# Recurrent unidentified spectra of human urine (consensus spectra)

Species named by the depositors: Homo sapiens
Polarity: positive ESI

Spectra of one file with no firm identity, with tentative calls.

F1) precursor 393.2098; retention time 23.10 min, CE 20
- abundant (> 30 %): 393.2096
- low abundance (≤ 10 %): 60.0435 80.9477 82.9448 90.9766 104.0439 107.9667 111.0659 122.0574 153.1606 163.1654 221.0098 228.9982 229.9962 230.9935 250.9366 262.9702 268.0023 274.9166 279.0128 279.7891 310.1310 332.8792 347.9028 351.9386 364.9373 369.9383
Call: Composition C16H34NaO9+; not identified further. Another ion of the same compound would help confirm this.

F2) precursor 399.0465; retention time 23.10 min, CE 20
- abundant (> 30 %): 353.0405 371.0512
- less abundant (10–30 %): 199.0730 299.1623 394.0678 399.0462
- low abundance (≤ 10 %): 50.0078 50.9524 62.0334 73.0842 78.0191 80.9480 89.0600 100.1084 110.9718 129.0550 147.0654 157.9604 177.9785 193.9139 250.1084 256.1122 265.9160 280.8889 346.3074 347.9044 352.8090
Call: Neutral losses: CO to 371.0512, CH2O2 to 353.0405. Formula candidates: C9H21O13P2+ 0.12.

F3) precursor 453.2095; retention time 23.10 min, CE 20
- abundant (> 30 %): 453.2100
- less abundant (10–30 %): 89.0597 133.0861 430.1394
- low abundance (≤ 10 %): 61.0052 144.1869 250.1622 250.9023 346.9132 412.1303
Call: Fragments with one fitting formula: 133.0861 C6H13O3+, 89.0597 C4H9O2+.

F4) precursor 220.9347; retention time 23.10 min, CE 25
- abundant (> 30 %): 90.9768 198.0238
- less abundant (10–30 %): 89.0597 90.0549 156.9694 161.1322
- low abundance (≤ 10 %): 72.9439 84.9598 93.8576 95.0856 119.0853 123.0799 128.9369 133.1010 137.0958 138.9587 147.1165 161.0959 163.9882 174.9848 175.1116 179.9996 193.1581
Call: Unknown.

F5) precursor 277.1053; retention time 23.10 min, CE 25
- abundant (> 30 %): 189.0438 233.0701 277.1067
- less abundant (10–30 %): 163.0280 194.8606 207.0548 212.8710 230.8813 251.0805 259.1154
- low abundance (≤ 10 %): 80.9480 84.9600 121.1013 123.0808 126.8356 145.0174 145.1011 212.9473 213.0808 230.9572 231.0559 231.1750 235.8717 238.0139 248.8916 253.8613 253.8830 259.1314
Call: Composition C10H22KO6+; not identified further. Another ion of the same compound would help confirm this. Some main peaks are unassigned, so the spectrum may be mixed.

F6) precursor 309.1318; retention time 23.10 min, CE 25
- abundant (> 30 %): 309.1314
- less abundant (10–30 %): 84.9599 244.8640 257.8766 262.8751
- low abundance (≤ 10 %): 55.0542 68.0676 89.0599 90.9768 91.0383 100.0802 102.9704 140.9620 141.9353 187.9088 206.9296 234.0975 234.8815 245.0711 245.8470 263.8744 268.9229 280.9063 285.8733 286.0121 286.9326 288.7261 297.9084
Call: Fragments with one fitting formula: 89.0599 C4H9O2+, 55.0542 C4H7+.

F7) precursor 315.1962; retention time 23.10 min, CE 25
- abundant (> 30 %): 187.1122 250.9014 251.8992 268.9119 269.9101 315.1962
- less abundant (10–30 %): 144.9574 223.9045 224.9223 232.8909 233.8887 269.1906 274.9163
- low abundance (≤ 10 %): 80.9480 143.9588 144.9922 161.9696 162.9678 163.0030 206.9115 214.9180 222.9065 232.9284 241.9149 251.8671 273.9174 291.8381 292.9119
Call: Composition C20H27O3+; not identified further. This scan alone may not settle the call. Some main peaks are unassigned, so the spectrum may be mixed.

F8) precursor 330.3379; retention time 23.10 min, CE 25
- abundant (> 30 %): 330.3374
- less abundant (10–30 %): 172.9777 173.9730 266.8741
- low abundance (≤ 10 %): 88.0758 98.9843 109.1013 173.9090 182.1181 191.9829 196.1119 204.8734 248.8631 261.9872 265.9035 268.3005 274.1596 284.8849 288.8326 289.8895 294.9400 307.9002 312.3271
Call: Best ion formula, uncertain: C20H44NO2+. This scan alone may not settle the call.

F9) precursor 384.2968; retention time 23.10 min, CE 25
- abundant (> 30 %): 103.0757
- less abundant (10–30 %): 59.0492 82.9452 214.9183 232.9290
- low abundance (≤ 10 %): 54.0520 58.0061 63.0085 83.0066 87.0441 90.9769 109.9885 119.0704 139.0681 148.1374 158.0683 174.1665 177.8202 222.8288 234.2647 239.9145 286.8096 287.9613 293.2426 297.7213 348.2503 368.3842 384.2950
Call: Ion C18H42NO7+, likely [M+NH4]+ of C18H38O7; structure open. This scan alone may not settle the call. Estimated probability 0.78.
Assigned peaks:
59.0492: C3H7O+
63.0085: CH3O3+
87.0441: C4H7O2+
103.0757: C5H11O2+
119.0704: C5H11O3+
384.2950: precursor

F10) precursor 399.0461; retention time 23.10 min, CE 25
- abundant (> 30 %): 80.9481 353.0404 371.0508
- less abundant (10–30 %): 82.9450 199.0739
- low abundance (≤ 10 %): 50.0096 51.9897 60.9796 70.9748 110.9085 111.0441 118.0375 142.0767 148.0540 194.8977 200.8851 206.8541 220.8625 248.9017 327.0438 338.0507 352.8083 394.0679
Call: Neutral losses: CO to 371.0508, CH2O2 to 353.0404.

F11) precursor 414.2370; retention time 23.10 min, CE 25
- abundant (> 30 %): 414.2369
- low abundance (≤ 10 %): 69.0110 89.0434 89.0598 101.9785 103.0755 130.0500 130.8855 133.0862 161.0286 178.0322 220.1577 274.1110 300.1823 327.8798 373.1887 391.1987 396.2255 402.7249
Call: Best ion formula, uncertain: C21H33N3NaO4+. Another ion of the same compound would help confirm this.

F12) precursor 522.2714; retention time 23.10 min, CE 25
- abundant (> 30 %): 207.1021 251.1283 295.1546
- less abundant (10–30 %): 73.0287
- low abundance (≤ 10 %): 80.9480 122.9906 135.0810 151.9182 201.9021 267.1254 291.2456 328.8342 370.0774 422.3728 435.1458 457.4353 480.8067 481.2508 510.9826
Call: Fragments with one fitting formula: 73.0287 C3H5O2+. Formula candidates: C27H40NO9+ 0.13.

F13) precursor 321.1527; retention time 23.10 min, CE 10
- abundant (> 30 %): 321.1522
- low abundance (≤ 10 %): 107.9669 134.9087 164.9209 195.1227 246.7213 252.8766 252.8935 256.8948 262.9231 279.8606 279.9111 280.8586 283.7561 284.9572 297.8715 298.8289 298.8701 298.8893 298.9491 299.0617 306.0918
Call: Composition C12H26NaO8+; not identified further. This scan alone may not settle the call.

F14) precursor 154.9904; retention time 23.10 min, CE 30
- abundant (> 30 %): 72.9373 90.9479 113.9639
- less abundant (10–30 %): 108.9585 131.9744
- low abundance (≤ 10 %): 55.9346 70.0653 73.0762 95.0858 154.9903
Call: Reads as inorganic or metal-containing ion. Estimated probability 0.80.

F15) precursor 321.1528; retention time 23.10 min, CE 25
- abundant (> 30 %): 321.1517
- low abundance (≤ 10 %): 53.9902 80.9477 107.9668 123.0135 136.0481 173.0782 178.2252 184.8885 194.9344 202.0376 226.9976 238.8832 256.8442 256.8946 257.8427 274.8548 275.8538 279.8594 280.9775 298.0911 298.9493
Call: Best ion formula, uncertain: C12H26NaO8+. This scan alone may not settle the call.

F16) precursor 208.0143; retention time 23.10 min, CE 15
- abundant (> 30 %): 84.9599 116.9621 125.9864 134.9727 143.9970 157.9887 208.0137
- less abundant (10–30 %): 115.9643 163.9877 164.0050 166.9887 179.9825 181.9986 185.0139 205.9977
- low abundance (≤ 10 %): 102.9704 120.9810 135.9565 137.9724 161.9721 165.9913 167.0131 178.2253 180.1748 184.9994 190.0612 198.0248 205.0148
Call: Reads as inorganic or metal-containing ion. This scan alone may not settle the call. Estimated probability 0.78.

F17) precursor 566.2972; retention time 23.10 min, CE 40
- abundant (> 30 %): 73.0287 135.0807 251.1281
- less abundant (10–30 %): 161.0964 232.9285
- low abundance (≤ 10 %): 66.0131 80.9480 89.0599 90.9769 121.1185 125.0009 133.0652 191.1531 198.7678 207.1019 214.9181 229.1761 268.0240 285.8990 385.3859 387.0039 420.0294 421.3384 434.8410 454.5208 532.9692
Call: Best ion formula, uncertain: C29H44NO10+. Estimated probability 0.54.
Assigned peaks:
73.0287: C3H5O2+
89.0599: C4H9O2+
133.0652: C9H9O+
135.0807: C9H11O+
161.0964: C11H13O+
207.1019: C12H15O3+
251.1281: C14H19O4+

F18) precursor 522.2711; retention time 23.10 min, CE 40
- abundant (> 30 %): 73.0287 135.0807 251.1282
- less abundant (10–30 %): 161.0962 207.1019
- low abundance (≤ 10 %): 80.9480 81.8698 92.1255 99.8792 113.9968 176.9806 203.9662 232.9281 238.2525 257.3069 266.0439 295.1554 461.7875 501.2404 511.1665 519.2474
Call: Fragments with one fitting formula: 135.0807 C9H11O+, 73.0287 C3H5O2+.

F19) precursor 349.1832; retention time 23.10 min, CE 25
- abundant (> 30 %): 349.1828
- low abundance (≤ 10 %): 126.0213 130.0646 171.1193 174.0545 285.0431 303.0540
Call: Composition C14H30NaO8+; not identified further. Another ion of the same compound would help confirm this.
